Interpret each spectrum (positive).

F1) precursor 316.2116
316.2124 / 3.7 "precursor"
184.1716 / 1.0
151.0649 / 1.3
150.0631 / 10.8
149.0601 / 100.0 "C9H9O2+"
128.1082 / 2.6
124.1209 / 1.6
123.1177 / 10.5 "C9H15+"
115.0392 / 3.2
106.0381 / 3.1
105.0341 / 40.6 "C7H5O+"
102.0918 / 24.3 "C5H12NO+"
95.0477 / 2.1
84.0820 / 1.8
81.0712 / 2.1
Interpretation: C16H30NO5+; most likely C16H29NO5 as [M+H]+. No structure assigned. A better scan would help confirm this. RT 142 s.
Possible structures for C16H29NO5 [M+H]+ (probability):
  COC(=O)CCC(=O)OCCN1C(C)(C)CC(O)CC1(C)C, p=9%
  CC1(C)CC(OC(=O)CCCC(=O)O)CC(C)(C)N1CCO (in silico), p=3%
  none of these, p=88%

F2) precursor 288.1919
219.0577 / 3.3
217.0731 / 2.6
201.0442 / 2.2
197.0125 / 2.2
175.1078 / 16.7 "C7H15N2O3+"
175.0851 / 2.4
171.1133 / 5.5 "C8H15N2O2+"
157.0978 / 3.0
143.1168 / 12.0
129.1023 / 25.9 "C6H13N2O+"
124.0400 / 3.1
118.0867 / 25.4 "C5H12NO2+"
116.0697 / 9.1 "C5H10NO2+"
87.1000 / 5.9
86.0975 / 100.0 "C5H12N+"
72.0831 / 4.7
70.0659 / 3.4
69.0716 / 7.7
Interpretation: [M+H]+ of C13H25N3O4; a weak lead is Ile-Gly-Val, CCC(C)C(N)C(=O)NCC(=O)NC(C(=O)O)C(C)C or something close to it. Class: Polypeptides. RT 144 s.
Possible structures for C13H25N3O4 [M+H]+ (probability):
  Ile-Gly-Val, CCC(C)C(N)C(=O)NCC(=O)NC(C(=O)O)C(C)C, p=55%
  Leu-Gly-Val, CC(C)CC(N)C(=O)NCC(=O)NC(C(=O)O)C(C)C, p=6%
  none of these, p=39%

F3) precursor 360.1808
343.1107 / 4.4
215.0274 / 4.0
213.1216 / 4.1
209.0987 / 6.3
209.0532 / 4.0
208.0966 / 32.3 "C11H14NO3+"
197.0201 / 5.2
191.0707 / 32.6 "C11H11O3+"
190.0881 / 7.5 "C11H12NO2+"
168.0742 / 5.3
167.0704 / 32.2 "C9H11O3+"
163.0764 / 100.0 "C10H11O2+"
149.0603 / 11.2 "C9H9O2+"
123.0452 / 5.3 "C7H7O2+"
120.0840 / 5.0
106.0364 / 11.3
105.0334 / 80.1 "C7H5O+"
95.0499 / 5.2 "C6H7O+"
Interpretation: Best ion formula, uncertain: C20H26NO5+. RT 147 s.
Possible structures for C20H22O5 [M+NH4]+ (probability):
  Di(propylene glycol) dibenzoate, CC(COCC(C)OC(=O)c1ccccc1)OC(=O)c1ccccc1, p=30%
  2-(2-benzoyloxypropoxy)propyl benzoate, CC(COC(=O)c1ccccc1)OCC(C)OC(=O)c1ccccc1, p=6%
  3-(3-benzoyloxypropoxy)propyl benzoate, O=C(OCCCOCCCOC(=O)c1ccccc1)c1ccccc1, p=5%
  none of these, p=59%

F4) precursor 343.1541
215.0233 / 5.2
197.0145 / 2.9
185.0795 / 6.8
181.0418 / 3.8
164.0811 / 7.4
163.0756 / 100.0 "C10H11O2+"
160.9889 / 2.9
154.0619 / 3.8
153.0546 / 8.0 "C8H9O3+"
139.0409 / 2.9
106.0376 / 10.4
105.0341 / 99.8 "C7H5O+"
Interpretation: [M+H]+ of C20H22O5; best candidate, uncertain: Di(propylene glycol) dibenzoate, CC(COCC(C)OC(=O)c1ccccc1)OC(=O)c1ccccc1. Class: Benzene and substituted derivatives. RT 147 s.
Possible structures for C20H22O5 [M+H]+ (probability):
  Di(propylene glycol) dibenzoate, CC(COCC(C)OC(=O)c1ccccc1)OC(=O)c1ccccc1, p=60%
  2-(2-benzoyloxypropoxy)propyl benzoate, CC(COC(=O)c1ccccc1)OCC(C)OC(=O)c1ccccc1, p=11%
  3-(3-benzoyloxypropoxy)propyl benzoate, O=C(OCCCOCCCOC(=O)c1ccccc1)c1ccccc1, p=10%
  2-(1-benzoyloxypropan-2-yloxy)propyl benzoate, CC(COC(=O)c1ccccc1)OC(C)COC(=O)c1ccccc1, p=9%
  none of these, p=10%

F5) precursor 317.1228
235.0954 / 3.0
209.0808 / 7.0 "C11H13O4+"
197.0812 / 18.8 "C10H13O4+"
194.0574 / 19.7 "C10H10O4+•"
185.0808 / 3.3
183.0638 / 2.9
182.0576 / 19.3 "C9H10O4+•"
179.0341 / 4.3
178.0621 / 9.7
170.0592 / 3.0
167.0697 / 8.7 "C9H11O3+"
166.0620 / 3.4
153.0529 / 2.7
152.0469 / 3.7
150.0639 / 12.2
149.0599 / 100.0 "C9H9O2+"
106.0373 / 3.3
105.0340 / 36.5 "C7H5O+"
Interpretation: C14H21O8+; most likely C14H20O8 as [M+H]+. No structure assigned. A better scan would help confirm this. RT 152 s.

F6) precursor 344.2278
327.2004 / 10.1 "C14H31O8+ loss of NH3"
261.0626 / 3.3
239.1493 / 5.9 "C10H23O6+ from *OCCOCCOCCOCCOCCO"
226.1343 / 3.1
185.0855 / 4.3
177.1124 / 25.0 "C8H17O4+ from *CCOCCOCCOCCO"
164.0784 / 12.0
163.0754 / 90.3 "C10H11O2+"
153.0565 / 3.8
142.1236 / 9.4
134.0898 / 7.6
133.0860 / 78.8 "C6H13O3+ from *CCOCCOCCO"
107.0710 / 4.0
106.0375 / 12.1
105.0343 / 92.3 "C7H5O+"
90.0614 / 3.9
89.0603 / 100.0 "C4H9O2+ from *CCOCCO"
74.0602 / 3.0
Interpretation: Likely heptaethylene glycol, OCCOCCOCCOCCOCCOCCOCCO (C14H30O8, [M+NH4]+). Class: Organooxygen compounds. RT 157 s.
Possible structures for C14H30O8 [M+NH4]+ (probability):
  heptaethylene glycol, OCCOCCOCCOCCOCCOCCOCCO, p=88%
  none of these, p=12%

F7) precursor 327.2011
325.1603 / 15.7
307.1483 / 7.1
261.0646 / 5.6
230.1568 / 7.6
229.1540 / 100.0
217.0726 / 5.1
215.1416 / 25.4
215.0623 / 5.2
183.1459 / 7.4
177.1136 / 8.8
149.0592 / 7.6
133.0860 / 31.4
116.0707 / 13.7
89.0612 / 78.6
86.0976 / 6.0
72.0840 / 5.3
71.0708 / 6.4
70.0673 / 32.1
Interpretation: Best ion formula, uncertain: C14H31O8+. A better scan would help confirm this. Some main peaks are unassigned, so the spectrum may be mixed. RT 157 s.

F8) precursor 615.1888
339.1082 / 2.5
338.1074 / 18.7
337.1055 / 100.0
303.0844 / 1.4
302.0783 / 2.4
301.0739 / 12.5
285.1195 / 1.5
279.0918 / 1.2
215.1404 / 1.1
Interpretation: Not annotated. RT 161 s.

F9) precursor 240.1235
240.1229 / 17.4 "precursor"
194.1152 / 2.2
163.0738 / 2.6
149.0946 / 3.3
137.0607 / 3.9
128.0327 / 3.0
127.0586 / 5.4
126.0550 / 100.0 "C6H8NO2+"
125.0486 / 2.2
119.0880 / 2.9
112.0373 / 3.5
111.0328 / 4.4
107.0878 / 2.4
105.0352 / 17.5
Interpretation: Best ion formula, uncertain: C12H18NO4+. A better scan would help confirm this. RT 162 s.
Possible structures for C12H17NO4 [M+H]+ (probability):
  6-(3-hydroxy-2-methyl-4-oxo-1-pyridinyl)hexanoic acid, Cc1c(O)c(=O)ccn1CCCCCC(=O)O, p=14%
  none of these, p=86%

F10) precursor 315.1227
151.0670 / 1.1
150.0636 / 10.3
149.0602 / 100.0 "C9H9O2+"
129.1035 / 1.1
106.0381 / 3.5
105.0343 / 39.5 "C7H5O+"
95.0505 / 1.2
Interpretation: [M+H]+ of C18H18O5; best candidate, uncertain: Diethylene glycol dibenzoate, O=C(OCCOCCOC(=O)c1ccccc1)c1ccccc1. RT 163 s.
Possible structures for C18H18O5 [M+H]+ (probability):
  Diethylene glycol dibenzoate, O=C(OCCOCCOC(=O)c1ccccc1)c1ccccc1, p=56%
  none of these, p=44%

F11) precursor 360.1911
264.1393 / 3.5
263.1389 / 35.9 "C14H19N2O3+ loss of C5H7NO"
247.1107 / 3.3
245.1252 / 5.0
218.1373 / 18.3
217.1337 / 100.0 "C13H17N2O+"
213.1238 / 11.6 "C10H17N2O3+"
167.0809 / 8.1 "C8H11N2O2+"
164.0798 / 4.1
163.0756 / 44.0 "C10H11O2+"
149.0592 / 2.8
121.0835 / 6.2
120.0813 / 81.2 "C8H10N+"
116.0713 / 63.1 "C5H10NO2+"
106.0368 / 4.1
105.0338 / 33.9 "C7H5O+"
71.0704 / 4.4
70.0668 / 65.0
Interpretation: [M+H]+ of C19H25N3O4; a weak lead is Pro-Phe-Pro, O=C(NC(Cc1ccccc1)C(=O)N1CCCC1C(=O)O)C1CCCN1 or something close to it. RT 166 s.
Possible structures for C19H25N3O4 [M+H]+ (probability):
  Pro-Phe-Pro, O=C(NC(Cc1ccccc1)C(=O)N1CCCC1C(=O)O)C1CCCN1, p=54%
  Phe-Pro-Pro, NC(Cc1ccccc1)C(=O)N1CCCC1C(=O)N1CCCC1C(=O)O, p=8%
  none of these, p=38%

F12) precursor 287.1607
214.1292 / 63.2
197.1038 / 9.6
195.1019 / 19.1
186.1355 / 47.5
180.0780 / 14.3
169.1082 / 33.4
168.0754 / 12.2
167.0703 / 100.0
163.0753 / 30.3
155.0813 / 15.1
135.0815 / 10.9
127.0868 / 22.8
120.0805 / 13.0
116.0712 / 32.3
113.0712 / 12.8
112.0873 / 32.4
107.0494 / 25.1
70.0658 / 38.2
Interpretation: Fragments with one fitting formula: 135.0815 C9H11O+, 120.0805 C8H10N+, 116.0712 C5H10NO2+, 113.0712 C5H9N2O+, 70.0658 C4H8N+. Often a marker: 70.0658 (proline immonium); isomers are possible. RT 169 s.

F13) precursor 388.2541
372.2293 / 4.5
371.2251 / 13.3
327.1992 / 5.6
221.1375 / 3.5
205.0922 / 2.5
197.0132 / 1.8
178.1158 / 2.3
177.1126 / 32.9 "C8H17O4+ from *CCOCCOCCOCCO"
165.0544 / 1.8
135.1029 / 2.0
134.0894 / 4.5
133.0867 / 100.0 "C6H13O3+ from *CCOCCOCCO"
131.0692 / 2.2
107.0711 / 4.3 "C4H11O3+ from *OCCOCCO"
90.0633 / 3.0
89.0605 / 93.8 "C4H9O2+ from *CCOCCO"
87.0436 / 5.3 "C4H7O2+"
70.0682 / 2.1
Interpretation: Likely Octaethylene glycol, OCCOCCOCCOCCOCCOCCOCCOCCO (C16H34O9, [M+NH4]+). Class: Organooxygen compounds. RT 170 s.
Possible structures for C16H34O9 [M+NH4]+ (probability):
  Octaethylene glycol, OCCOCCOCCOCCOCCOCCOCCOCCO, p=88%
  none of these, p=12%

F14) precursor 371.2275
369.1875 / 8.3
233.0782 / 7.2
215.0218 / 5.1
177.1124 / 20.0 "C8H17O4+ from *CCOCCOCCOCCO"
149.0605 / 13.4 "C9H9O2+"
133.0859 / 68.4 "C6H13O3+ from *CCOCCOCCO"
105.0322 / 5.8
89.0607 / 100.0 "C4H9O2+ from *CCOCCO"
Interpretation: Likely Octaethylene glycol, OCCOCCOCCOCCOCCOCCOCCOCCO (C16H34O9, [M+H]+). Class: Organooxygen compounds. RT 170 s.
Possible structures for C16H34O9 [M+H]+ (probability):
  Octaethylene glycol, OCCOCCOCCOCCOCCOCCOCCOCCO, p=90%
  none of these, p=10%

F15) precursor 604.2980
604.2980 / 73.6 "precursor"
490.2375 / 21.3
489.2343 / 83.6 "C24H33N4O7+"
461.2391 / 15.3 "C23H33N4O6+"
441.2349 / 33.3 "C20H33N4O7+"
360.1917 / 42.1 "C19H26N3O4+"
327.1734 / 16.5
326.1709 / 85.2 "C15H24N3O5+"
261.1232 / 100.0 "C14H17N2O3+"
245.1141 / 18.6 "C10H17N2O5+"
233.1284 / 67.9 "C13H17N2O2+"
229.1180 / 13.4 "C10H17N2O4+"
227.1029 / 75.6 "C10H15N2O4+"
197.1287 / 63.7 "C10H17N2O2+"
169.1337 / 53.9 "C9H17N2O+"
136.0759 / 54.6 "C8H10NO+"
116.0712 / 18.7 "C5H10NO2+"
70.0669 / 16.5
Interpretation: Likely beta-casochemotide-1, CC(C)C(NC(=O)C1CCCN1C(=O)C(N)Cc1ccc(O)cc1)C(=O)NC(CCC(=O)O)C(=O)N1CCCC1C(=O)O or a close isomer (C29H41N5O9, [M+H]+). Class: Polypeptides. RT 171 s.
Possible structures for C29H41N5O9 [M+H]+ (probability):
  beta-casochemotide-1, CC(C)C(NC(=O)C1CCCN1C(=O)C(N)Cc1ccc(O)cc1)C(=O)NC(CCC(=O)O)C(=O)N1CCCC1C(=O)O, p=74%
  none of these, p=26%

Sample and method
Organism or sample type: Homo sapiens
Acquired on: maXis
Preparation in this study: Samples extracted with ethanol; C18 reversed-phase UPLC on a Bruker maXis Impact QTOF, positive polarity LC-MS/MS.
Clinical group: healthy late preterm infant
Method: C18 RP-UPLC maXis Impact positive mode
Material: oral cavity swab
